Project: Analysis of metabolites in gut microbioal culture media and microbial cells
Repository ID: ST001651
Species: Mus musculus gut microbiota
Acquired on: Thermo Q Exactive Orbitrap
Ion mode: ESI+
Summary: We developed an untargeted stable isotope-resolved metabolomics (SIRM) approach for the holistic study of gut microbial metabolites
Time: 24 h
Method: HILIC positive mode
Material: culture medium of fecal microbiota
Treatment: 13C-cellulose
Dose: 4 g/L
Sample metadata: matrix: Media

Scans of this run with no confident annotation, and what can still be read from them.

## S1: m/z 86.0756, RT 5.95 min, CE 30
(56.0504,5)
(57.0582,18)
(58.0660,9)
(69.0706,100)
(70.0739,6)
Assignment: No formula scored well. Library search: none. The spectrum may be mixed.

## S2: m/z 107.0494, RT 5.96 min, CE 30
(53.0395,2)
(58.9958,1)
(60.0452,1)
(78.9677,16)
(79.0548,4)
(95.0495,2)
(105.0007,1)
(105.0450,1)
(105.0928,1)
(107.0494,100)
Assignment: The ion is C7H7O+. Possibly formed in the source.

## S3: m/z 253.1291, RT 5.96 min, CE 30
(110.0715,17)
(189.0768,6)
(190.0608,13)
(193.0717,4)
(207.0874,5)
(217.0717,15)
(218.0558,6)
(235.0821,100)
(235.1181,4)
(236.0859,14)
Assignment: Ion formula probably C11H17N4O3+. This spectrum alone may not be enough to confirm it. Some main peaks are unassigned, so the spectrum may be mixed. The spectrum may be mixed.
